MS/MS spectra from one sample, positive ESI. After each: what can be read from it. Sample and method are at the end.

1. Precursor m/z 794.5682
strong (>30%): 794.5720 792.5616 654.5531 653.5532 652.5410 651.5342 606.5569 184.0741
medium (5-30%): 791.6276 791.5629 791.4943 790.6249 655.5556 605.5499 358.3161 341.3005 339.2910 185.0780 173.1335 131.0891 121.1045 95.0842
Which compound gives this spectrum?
Tentative composition C45H81NO8P+. This scan alone may not settle the call. Observed at 11.4 min.
Fragment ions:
  794.5720 C45H81NO8P+ (precursor)
  653.5532 C43H73O4+ loss of C2H8NO4P
  605.5499 C39H73O4+ loss of C6H8NO4P
  339.2910 C21H39O3+
  184.0741 C5H15NO4P+
  173.1335 C13H17+

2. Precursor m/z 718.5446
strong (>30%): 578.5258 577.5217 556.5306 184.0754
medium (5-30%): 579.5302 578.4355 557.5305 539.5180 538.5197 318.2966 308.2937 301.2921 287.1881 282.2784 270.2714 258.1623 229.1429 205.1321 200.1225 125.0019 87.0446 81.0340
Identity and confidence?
Small ions: 87.0446 C4H7O2+, 81.0340 C5H5O+. Formula: undetermined. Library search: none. Observed at 11.8 min.

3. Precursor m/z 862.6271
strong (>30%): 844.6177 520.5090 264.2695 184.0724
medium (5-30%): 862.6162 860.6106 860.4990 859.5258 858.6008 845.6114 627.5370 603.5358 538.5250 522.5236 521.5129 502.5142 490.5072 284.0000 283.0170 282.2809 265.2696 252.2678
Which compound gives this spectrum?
Neutral losses: H2O to 844.6177. Formula: undetermined. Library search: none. Observed at 11.9 min.

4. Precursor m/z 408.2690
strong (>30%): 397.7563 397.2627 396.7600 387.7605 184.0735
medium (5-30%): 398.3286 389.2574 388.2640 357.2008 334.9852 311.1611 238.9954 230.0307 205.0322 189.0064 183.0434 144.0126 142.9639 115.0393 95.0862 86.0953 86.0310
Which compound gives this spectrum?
Small ions: 115.0393 C5H7O3+, 95.0862 C7H11+. Formula: undetermined. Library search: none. Observed at 11.9 min.

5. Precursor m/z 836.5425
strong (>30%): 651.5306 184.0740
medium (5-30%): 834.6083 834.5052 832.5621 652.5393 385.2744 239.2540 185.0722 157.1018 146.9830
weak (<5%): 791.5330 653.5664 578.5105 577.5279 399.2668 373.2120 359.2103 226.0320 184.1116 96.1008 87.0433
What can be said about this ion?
Tentative composition C46H79NO10P+. Observed at 13.0 min.
Fragment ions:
  399.2668 C22H40O4P+
  385.2744 C25H37O3+
  184.1116 C13H14N+
  184.0740 C5H15NO4P+
  157.1018 C12H13+
  87.0433 C4H7O2+

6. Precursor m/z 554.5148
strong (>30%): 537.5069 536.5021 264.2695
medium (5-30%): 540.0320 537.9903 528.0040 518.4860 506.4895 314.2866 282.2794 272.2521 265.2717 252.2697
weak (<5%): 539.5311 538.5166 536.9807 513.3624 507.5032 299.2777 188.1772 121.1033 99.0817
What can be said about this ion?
Ion formula C34H68NO4+; adduct and structure open. This scan alone may not settle the call. Observed at 13.2 min.

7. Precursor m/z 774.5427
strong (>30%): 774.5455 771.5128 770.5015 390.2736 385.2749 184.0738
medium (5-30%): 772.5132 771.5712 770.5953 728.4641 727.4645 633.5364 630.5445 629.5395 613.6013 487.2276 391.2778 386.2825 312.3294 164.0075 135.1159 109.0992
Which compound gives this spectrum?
Tentative composition C45H77NO7P+. Observed at 13.5 min.

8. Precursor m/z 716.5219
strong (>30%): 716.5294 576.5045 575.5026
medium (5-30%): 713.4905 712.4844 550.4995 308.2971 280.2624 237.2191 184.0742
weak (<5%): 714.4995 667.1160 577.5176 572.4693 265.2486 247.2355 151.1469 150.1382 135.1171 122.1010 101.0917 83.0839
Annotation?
Ion formula C39H75NO8P+; adduct and structure open. This scan alone may not settle the call. Observed at 13.8 min.
Fragment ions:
  716.5294 C39H75NO8P+ (precursor)
  575.5026 C37H67O4+ loss of C2H8NO4P
  550.4995 C38H64NO+ loss of CH11O7P
  184.0742 C5H15NO4P+

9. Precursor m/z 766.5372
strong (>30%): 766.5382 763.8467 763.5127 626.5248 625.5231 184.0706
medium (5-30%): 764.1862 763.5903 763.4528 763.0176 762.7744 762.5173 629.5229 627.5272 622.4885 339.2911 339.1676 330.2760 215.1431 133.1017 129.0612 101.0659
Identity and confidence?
Tentative composition C43H77NO8P+. Observed at 13.9 min.

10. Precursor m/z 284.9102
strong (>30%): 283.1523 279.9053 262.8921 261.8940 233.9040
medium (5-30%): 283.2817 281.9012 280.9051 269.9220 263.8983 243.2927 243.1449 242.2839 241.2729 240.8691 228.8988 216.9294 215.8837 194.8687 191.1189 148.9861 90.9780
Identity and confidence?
Reads as inorganic or metal-containing ion. Observed at 14.2 min.

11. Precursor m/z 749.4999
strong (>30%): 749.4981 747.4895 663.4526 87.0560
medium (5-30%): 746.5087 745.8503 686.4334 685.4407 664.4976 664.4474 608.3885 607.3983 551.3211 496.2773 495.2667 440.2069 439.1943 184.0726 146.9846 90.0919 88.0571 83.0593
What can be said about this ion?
Small ions: 90.0919 C4H12NO+, 87.0560 C3H7N2O+. Formula: undetermined. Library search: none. Observed at 14.3 min.

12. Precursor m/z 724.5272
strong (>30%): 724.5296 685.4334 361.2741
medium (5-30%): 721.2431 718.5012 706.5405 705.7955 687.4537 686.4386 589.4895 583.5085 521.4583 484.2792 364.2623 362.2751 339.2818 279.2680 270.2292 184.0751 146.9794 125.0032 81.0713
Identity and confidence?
Ion formula C41H75NO7P+; adduct and structure open. Observed at 14.5 min.

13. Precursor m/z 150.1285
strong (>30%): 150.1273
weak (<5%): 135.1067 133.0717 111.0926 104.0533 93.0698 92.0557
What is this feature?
Tentative composition C10H16N+. This scan alone may not settle the call. Observed at 14.6 min.

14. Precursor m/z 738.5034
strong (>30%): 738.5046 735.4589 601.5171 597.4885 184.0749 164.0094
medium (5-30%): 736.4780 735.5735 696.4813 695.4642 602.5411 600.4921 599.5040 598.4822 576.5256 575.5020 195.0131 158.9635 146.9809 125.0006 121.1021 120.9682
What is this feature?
Tentative composition C39H74NNaO8P+. This scan alone may not settle the call. Observed at 14.6 min.
Fragment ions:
  738.5046 C39H74NNaO8P+ (precursor)
  695.4642 C37H69NaO8P+ loss of C2H5N
  601.5171 C37H70NaO4+ loss of C2H4NO4P
  164.0094 C2H8NNaO4P+
  121.1021 C9H13+
  120.9682 C2H2O4P+

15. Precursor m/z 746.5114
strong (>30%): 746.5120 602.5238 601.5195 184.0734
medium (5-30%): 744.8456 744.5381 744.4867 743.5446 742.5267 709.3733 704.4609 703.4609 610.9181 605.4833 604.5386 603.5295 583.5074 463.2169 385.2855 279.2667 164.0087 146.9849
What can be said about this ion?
Probably PE O-36:5, C41H74NO7P, as [M+Na]+. This ion alone may not settle the call. Observed at 14.6 min.
Fragment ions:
  746.5120 C41H74NNaO7P+ (precursor)
  704.4609 C38H68NNaO7P+ loss of C3H6
  385.2855 C20H43NaO3P+
  279.2667 C17H36NaO+
  164.0087 C2H8NNaO4P+
  146.9849 C4H4O4P+

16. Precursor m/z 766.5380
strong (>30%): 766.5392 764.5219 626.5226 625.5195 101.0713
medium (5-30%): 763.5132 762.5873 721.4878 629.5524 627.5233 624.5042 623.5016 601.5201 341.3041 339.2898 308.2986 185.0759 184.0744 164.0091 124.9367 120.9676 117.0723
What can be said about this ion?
Ion formula C43H77NO8P+; adduct and structure open. Observed at 14.6 min.

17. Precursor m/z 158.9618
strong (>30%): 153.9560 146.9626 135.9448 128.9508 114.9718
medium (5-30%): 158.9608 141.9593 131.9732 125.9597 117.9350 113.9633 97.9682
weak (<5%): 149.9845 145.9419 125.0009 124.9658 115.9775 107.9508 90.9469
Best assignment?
Reads as inorganic or metal-containing ion. Observed at 14.9 min.

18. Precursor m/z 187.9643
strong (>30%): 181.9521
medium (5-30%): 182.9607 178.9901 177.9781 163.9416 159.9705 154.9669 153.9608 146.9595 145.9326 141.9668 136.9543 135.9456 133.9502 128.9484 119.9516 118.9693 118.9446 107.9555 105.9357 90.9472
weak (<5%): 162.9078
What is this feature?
Reads as inorganic or metal-containing ion. Observed at 15.0 min.

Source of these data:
Organism or sample type: Mus musculus
Instrument: maXis
Treatment: saline, Streptococcus
Material: fetal intestine
Study: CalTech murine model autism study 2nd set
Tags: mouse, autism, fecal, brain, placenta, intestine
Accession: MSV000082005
